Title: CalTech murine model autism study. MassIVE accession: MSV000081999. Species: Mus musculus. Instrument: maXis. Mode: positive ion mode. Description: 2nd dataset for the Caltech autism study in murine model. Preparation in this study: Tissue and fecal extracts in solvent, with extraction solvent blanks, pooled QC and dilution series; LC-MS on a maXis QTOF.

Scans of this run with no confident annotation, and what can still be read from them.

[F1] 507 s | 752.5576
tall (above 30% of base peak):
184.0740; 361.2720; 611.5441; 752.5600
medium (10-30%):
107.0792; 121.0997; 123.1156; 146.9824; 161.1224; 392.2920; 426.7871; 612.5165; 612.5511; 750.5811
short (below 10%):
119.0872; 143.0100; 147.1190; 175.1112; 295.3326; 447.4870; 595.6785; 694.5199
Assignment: Ion formula probably C43H79NO7P+.

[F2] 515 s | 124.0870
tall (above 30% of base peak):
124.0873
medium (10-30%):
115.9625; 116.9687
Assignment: Ion formula probably C6H10N3+. A better scan would help confirm this.

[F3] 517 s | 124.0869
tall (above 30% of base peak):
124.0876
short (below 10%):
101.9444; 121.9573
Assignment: Ion formula probably C6H10N3+. A better scan would help confirm this.

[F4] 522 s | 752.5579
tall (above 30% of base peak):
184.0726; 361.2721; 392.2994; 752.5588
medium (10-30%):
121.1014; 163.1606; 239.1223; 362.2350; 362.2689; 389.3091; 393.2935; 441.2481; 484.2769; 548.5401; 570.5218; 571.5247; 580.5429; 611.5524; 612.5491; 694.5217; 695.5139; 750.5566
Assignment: Ion formula probably C43H79NO7P+.

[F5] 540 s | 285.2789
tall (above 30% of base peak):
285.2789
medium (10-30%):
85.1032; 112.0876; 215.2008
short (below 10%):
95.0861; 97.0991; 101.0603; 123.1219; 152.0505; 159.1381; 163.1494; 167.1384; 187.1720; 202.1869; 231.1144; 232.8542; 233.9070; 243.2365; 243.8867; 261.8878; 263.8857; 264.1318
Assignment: The ion is C18H37O2+.

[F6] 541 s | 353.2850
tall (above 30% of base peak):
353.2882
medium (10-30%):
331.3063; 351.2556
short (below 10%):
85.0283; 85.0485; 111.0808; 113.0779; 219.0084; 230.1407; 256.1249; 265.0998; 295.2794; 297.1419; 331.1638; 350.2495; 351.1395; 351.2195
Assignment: Small ions: 111.0808 C7H11O+, 85.0283 C4H5O2+.

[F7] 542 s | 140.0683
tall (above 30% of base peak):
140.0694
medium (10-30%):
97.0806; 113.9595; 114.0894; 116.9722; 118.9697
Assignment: Ion formula probably C5H11NNaO2+. This ion alone may not settle the call.

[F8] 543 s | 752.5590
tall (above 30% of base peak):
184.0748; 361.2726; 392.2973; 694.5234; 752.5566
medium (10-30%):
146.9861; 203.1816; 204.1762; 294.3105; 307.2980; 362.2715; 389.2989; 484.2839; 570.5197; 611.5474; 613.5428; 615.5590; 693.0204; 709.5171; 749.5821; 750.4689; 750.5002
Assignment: Ion formula probably C43H79NO7P+.

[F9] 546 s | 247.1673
tall (above 30% of base peak):
124.0861 [C6H10N3+]
medium (10-30%):
148.0919; 189.1219; 247.1665 [precursor]
short (below 10%):
159.0923 [C10H11N2+]; 161.0967; 190.9811; 204.9902; 209.0022; 212.1624; 227.9836
Assignment: Ion formula probably C12H19N6+. A better scan would help confirm this. (p = 0.68)

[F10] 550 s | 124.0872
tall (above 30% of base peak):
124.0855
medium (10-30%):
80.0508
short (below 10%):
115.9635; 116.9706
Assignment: Ion formula probably C6H10N3+. A better scan would help confirm this.

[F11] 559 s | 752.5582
tall (above 30% of base peak):
361.2723 [C23H37O3+]; 362.2798; 611.5333; 752.5563 [precursor]
medium (10-30%):
149.1326 [C11H17+]; 184.0717; 185.0770; 294.3202; 330.2794 [C22H36NO+]; 367.3242 [C26H41N+•]; 392.2921 [C20H43NO4P+]; 484.2877; 570.5289; 571.5278; 612.5382; 694.5150 [C40H73NO6P+]; 749.4624; 749.5861; 750.5416
short (below 10%):
135.1214; 269.2255 [C20H29+]; 695.4933
Assignment: Ion formula probably C43H79NO7P+. Class: Glycerophospholipids. (p = 0.87)

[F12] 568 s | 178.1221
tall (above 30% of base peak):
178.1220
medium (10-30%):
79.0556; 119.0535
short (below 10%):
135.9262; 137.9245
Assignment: The ion is C11H16NO+. A better scan would help confirm this.

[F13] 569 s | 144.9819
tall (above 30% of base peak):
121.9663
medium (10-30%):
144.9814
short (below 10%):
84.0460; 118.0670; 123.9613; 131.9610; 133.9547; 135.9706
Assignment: Reads as inorganic or metal-containing ion. (p = 0.80)

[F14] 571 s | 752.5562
tall (above 30% of base peak):
184.0748 [C12H10NO+]; 361.2773 [C26H35N+•]; 392.2885; 570.5213 [C36H69NNaO2+]; 611.5421; 694.5132 [C38H74NNaO6P+]; 752.5591 [precursor]
medium (10-30%):
81.0704 [C6H9+]; 95.0877; 164.0083 [C2H8NNaO4P+]; 309.1314; 362.2777; 367.3157; 389.3060 [C25H41O3+]; 393.2949; 484.2802 [C23H44NNaO6P+]; 612.5708 [C39H75NNaO2+]; 613.5448; 695.5159; 748.5675; 749.5676; 750.5217
Assignment: Ion formula probably C41H80NNaO7P+. (p = 0.56)

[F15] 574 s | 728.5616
tall (above 30% of base peak):
184.0736 [C5H15NO4P+]
medium (10-30%):
339.2897 [C21H39O3+]
short (below 10%):
124.9997; 185.0728; 390.2772 [C20H41NO4P+]; 587.5444; 728.5590 [precursor]
Assignment: Ion formula probably C41H79NO7P+. Class: Glycerophospholipids. A better scan would help confirm this. (p = 0.86)

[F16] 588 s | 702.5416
tall (above 30% of base peak):
313.2733 [C19H37O3+]; 339.2897 [C21H39O3+]; 702.5408 [precursor]
medium (10-30%):
279.2728; 314.2745; 340.2904; 364.2626 [C25H34NO+]; 365.2649; 390.2706; 561.5273; 562.5289
short (below 10%):
111.0779; 133.0952; 149.1333 [C11H17+]; 247.2459; 266.2809; 284.2983; 295.2825; 313.2425; 437.2740; 562.5651; 563.5268
Assignment: Likely formula C39H76NO7P ([M+H]+, ion C39H77NO7P+). Class: Glycerophospholipids. (p = 0.88)

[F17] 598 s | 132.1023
tall (above 30% of base peak):
86.0966 [C5H12N+]; 132.1005 [precursor]
medium (10-30%):
90.0556 [C3H8NO2+]; 98.0085; 102.9542; 111.0233
short (below 10%):
86.0692; 115.9666; 116.9739; 121.9626
Assignment: Likely formula C6H13NO2 ([M+H]+, ion C6H14NO2+). Class: Carboxylic acids and derivatives. A better scan would help confirm this. (p = 0.93).
Candidates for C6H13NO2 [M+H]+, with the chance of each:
  Leucine, CC(C)CC(N)C(=O)O 0.47
  Isoleucine, CCC(C)C(N)C(=O)O 0.06
  something else 0.47

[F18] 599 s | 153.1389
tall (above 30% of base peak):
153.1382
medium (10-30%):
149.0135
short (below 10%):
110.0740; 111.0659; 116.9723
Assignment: Ion formula probably C9H17N2+. A better scan would help confirm this.

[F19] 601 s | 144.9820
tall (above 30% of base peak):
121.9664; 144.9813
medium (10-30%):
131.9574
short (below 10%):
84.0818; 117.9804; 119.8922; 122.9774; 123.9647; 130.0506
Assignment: Reads as inorganic or metal-containing ion. (p = 0.80)

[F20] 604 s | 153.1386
tall (above 30% of base peak):
153.1382 [precursor]
short (below 10%):
84.0814 [C5H10N+]; 110.0972 [C7H12N+]; 125.1082 [C7H13N2+]
Assignment: Ion formula probably C9H17N2+. A better scan would help confirm this. (p = 0.72)

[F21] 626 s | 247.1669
tall (above 30% of base peak):
124.0868 [C6H10N3+]; 247.1706
short (below 10%):
160.8570; 184.0965; 190.0993; 205.9792; 206.1416; 213.2470
Assignment: Ion formula probably C12H19N6+. A better scan would help confirm this. (p = 0.83)

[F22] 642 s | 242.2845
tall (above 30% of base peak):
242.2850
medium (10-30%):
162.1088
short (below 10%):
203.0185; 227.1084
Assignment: The ion is C16H36N+.
